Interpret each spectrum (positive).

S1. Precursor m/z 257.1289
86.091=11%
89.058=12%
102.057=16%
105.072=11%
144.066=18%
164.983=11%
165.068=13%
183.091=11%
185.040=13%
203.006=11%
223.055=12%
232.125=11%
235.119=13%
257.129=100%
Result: Tentative composition C15H17N2O2+. Some main peaks are unassigned, so the spectrum may be mixed. RT = 3.9 min

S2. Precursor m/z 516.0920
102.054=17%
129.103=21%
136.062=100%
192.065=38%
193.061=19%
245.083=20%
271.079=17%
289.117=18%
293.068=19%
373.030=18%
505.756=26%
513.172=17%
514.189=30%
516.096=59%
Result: Fragments with one fitting formula: 102.054 C4H8NO2+. No formula scored well. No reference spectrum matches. RT = 3.1 min

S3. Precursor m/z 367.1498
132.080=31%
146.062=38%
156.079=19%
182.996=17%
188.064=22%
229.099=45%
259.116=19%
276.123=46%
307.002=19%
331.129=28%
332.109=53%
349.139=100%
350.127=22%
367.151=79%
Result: [M+H]+ of C17H22N2O7; a weak lead is 1-beta-D-Glucopyranosyl-L-tryptophan, NC(Cc1cn(C2OC(CO)C(O)C(O)C2O)c2ccccc12)C(=O)O or something close to it. This scan alone may not settle the call. RT = 1.2 min.
Chance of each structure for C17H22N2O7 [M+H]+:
Tryptophan 2-C-mannoside, NC(Cc1c(C2OC(CO)C(O)C(O)C2O)[nH]c2ccccc12)C(=O)O (30%)
O=C(O)C1Cc2c([nH]c3ccccc23)C(C(O)C(O)C(O)C(O)CO)N1 (10%)
1-beta-D-Glucopyranosyl-L-tryptophan, NC(Cc1cn(C2OC(CO)C(O)C(O)C2O)c2ccccc12)C(=O)O (8%)
something else (52%)
Annotated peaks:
m/z 132.080 C9H10N+
m/z 229.099 C13H13N2O2+
m/z 259.116 C12H19O6+
m/z 276.123 C15H18NO4+
m/z 331.129 C17H19N2O5+
m/z 349.139 C17H21N2O6+
m/z 350.127 C17H20NO7+
m/z 367.151 C17H23N2O7+ precursor

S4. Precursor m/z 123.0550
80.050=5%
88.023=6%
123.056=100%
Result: Tentative composition C6H7N2O+. This scan alone may not settle the call. RT = 0.9 min

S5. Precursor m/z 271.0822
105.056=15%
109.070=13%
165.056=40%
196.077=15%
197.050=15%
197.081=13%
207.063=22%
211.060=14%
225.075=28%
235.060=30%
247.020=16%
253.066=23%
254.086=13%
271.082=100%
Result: The ion is C12H15O7+. RT = 2.2 min

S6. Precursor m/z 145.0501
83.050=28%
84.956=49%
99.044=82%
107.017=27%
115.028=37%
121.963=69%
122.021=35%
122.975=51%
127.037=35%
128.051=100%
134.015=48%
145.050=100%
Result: Tentative composition C6H9O4+. Some main peaks are unassigned, so the spectrum may be mixed. RT = 3.8 min

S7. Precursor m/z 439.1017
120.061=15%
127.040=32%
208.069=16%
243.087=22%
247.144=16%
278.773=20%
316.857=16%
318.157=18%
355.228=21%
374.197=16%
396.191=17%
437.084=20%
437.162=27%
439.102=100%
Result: Tentative composition C17H20N4O8P+. This scan alone may not settle the call. RT = 3.4 min

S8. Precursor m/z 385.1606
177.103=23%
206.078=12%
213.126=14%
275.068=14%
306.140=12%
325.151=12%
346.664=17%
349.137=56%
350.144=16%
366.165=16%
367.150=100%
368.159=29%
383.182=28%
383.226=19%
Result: Neutral losses: H2O to 367.150. No formula scored well. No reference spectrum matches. RT = 3.3 min

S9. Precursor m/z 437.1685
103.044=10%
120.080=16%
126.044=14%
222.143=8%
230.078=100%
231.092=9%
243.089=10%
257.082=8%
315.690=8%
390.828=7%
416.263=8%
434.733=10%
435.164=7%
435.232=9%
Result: [2M+Na]+ of C11H13NO3, probably N-acetylphenylalanine, CC(=O)NC(Cc1ccccc1)C(=O)O. Another ion of the same compound would help confirm this. RT = 3.9 min.
Annotated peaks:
m/z 120.080 C8H10N+ phenylalanine immonium
m/z 230.078 C11H13NNaO3+
m/z 231.092 C16H11N2+
m/z 257.082 C15H13O4+

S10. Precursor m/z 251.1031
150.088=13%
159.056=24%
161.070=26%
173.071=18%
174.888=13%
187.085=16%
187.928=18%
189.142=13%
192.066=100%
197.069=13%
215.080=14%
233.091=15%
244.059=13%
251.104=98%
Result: Likely formula C12H14N2O4 ([M+H]+, ion C12H15N2O4+). RT = 3.5 min.
Chance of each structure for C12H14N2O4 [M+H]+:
2-(furan-2-yl)-5-(2S,3S,4-trihydroxybutyl)pyrazine, OCC(O)C(O)Cc1cnc(-c2ccco2)cn1 (14%)
2-(furan-2-yl)-6-(2S,3S,4-trihydroxybutyl)pyrazine, OCC(O)C(O)Cc1cncc(-c2ccco2)n1 (13%)
OCC(O)C(O)C(O)c1cnc2ccccc2n1 (11%)
something else (62%)
Annotated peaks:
m/z 159.056 C9H7N2O+
m/z 173.071 C10H9N2O+
m/z 192.066 C10H10NO3+
m/z 233.091 C12H13N2O3+
m/z 251.104 C12H15N2O4+ precursor

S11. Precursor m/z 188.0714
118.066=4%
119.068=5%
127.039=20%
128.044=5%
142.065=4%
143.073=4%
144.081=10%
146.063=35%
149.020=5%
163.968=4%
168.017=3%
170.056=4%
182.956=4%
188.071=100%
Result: The ion is C11H10NO2+. RT = 1.3 min

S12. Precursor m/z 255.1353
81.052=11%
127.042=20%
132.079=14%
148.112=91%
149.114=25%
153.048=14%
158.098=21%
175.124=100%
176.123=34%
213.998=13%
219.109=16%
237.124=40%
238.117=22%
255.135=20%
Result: [M+H]+ of C12H18N2O4; a weak lead is pyrraline, NC(CCCCn1c(C=O)ccc1CO)C(=O)O or something close to it. RT = 1.0 min.
Chance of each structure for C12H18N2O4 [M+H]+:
pyrraline, NC(CCCCn1c(C=O)ccc1CO)C(=O)O (27%)
something else (73%)
Annotated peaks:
m/z 148.112 C10H14N+
m/z 175.124 C11H15N2+
m/z 237.124 C12H17N2O3+
m/z 255.135 C12H19N2O4+ precursor

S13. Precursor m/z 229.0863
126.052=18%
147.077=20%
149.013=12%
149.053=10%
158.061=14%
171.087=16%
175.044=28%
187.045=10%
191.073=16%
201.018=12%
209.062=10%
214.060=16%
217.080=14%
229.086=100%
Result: Likely formula C14H12O3 ([M+H]+, ion C14H13O3+). Some main peaks are unassigned, so the spectrum may be mixed. RT = 3.7 min

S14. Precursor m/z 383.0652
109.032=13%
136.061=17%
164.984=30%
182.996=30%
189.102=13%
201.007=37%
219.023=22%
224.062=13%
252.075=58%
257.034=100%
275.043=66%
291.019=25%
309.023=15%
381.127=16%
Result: Candidate ion formulas, none certain: C15H16N2O8P+ 0.38. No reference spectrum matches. RT = 1.2 min

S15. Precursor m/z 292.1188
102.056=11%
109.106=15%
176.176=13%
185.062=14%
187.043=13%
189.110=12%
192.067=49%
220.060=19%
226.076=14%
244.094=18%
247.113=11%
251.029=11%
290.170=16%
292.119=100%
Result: Tentative composition C15H18NO5+. RT = 3.8 min

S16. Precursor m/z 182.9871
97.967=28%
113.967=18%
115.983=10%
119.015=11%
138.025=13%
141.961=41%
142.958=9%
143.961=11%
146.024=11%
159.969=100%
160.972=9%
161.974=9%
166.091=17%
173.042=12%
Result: Reads as inorganic or metal-containing ion. RT = 2.1 min

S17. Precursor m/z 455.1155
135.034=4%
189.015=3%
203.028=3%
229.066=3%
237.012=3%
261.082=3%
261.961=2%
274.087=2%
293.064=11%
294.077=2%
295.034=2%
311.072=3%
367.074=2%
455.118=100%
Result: Tentative composition C18H24NaO12+. This scan alone may not settle the call. RT = 2.3 min

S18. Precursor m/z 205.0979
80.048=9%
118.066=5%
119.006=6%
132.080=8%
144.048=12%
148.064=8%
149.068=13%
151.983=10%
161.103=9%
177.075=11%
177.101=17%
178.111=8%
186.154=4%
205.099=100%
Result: Likely formula C11H12N2O2 ([M+H]+, ion C11H13N2O2+). RT = 3.2 min

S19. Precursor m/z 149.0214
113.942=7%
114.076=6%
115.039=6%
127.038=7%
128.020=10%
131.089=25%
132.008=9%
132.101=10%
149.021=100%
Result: Tentative composition C6H6NaO3+. Another ion of the same compound would help confirm this. RT = 1.1 min

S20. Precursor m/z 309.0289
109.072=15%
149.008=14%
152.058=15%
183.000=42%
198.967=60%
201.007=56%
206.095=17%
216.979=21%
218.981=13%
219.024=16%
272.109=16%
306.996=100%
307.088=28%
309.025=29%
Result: No formula scored well. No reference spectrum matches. RT = 1.2 min

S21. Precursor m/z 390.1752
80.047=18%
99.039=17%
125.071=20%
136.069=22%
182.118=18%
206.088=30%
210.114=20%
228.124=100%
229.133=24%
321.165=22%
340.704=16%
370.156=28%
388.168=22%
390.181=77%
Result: Neutral losses: C6H10O5 to 228.124. No formula scored well. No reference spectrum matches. RT = 3.1 min

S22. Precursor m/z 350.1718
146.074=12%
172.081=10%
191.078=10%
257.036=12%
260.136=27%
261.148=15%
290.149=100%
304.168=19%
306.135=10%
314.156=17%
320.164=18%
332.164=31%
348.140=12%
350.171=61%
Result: Tentative composition C17H24N3O5+. RT = 3.8 min.
Annotated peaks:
m/z 261.148 C16H21O3+
m/z 290.149 C15H20N3O3+
m/z 304.168 C16H22N3O3+
m/z 306.135 C16H20NO5+
m/z 320.164 C16H22N3O4+
m/z 350.171 C17H24N3O5+ precursor

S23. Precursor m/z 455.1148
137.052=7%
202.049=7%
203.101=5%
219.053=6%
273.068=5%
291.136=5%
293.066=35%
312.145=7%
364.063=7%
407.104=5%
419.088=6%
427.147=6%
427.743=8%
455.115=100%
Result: Tentative composition C18H24NaO12+. This scan alone may not settle the call. RT = 1.3 min

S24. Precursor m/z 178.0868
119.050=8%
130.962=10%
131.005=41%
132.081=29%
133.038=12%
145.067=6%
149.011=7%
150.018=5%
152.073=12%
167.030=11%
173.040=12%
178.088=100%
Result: Likely formula C10H11NO2 ([M+H]+, ion C10H12NO2+). RT = 3.9 min

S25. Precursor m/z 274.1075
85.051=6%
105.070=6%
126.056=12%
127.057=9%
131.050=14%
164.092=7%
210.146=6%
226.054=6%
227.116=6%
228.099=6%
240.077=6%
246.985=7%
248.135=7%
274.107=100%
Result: Likely formula C15H15NO4 ([M+H]+, ion C15H16NO4+). RT = 4.0 min

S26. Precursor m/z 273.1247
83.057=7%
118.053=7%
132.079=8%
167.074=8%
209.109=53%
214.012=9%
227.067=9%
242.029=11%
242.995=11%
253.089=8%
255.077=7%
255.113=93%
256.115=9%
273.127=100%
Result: Neutral losses: H2O to 255.113, CH2O2 + H2O to 209.109. Candidate ion formulas, none certain: C15H17N2O3+ 0.52. The first would be C15H16N2O3 as [M+H]+. If C15H17N2O3+: fragments: 255.113 C15H15N2O2+, 209.109 C14H13N2+. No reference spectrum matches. RT = 3.6 min

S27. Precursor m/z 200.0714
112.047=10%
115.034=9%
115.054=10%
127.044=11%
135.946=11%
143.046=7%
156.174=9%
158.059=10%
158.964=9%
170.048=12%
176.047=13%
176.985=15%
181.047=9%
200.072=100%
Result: Tentative composition C12H10NO2+. Another ion of the same compound would help confirm this. RT = 3.8 min

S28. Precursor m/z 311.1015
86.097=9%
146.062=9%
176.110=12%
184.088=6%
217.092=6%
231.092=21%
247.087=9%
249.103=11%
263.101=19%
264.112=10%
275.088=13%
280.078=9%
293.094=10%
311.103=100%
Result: Neutral losses: CH2O2 + H2O to 247.087. Fragments with one fitting formula: 86.097 C5H12N+. No formula scored well. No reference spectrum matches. RT = 4.0 min

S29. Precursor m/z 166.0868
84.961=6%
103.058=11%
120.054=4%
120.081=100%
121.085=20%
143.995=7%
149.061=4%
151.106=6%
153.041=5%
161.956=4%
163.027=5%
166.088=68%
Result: Neutral losses: CH2O2 to 120.081. Fragments with one fitting formula: 120.081 C8H10N+. Candidate ion formulas, none certain: C9H12NO2+ 0.56. The first would be C9H11NO2 as [M+H]+. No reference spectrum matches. RT = 3.9 min

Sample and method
Source: Mus musculus
MS platform: maXis
Treatment: poly I:C, no Streptococcus
Material: liver
Project: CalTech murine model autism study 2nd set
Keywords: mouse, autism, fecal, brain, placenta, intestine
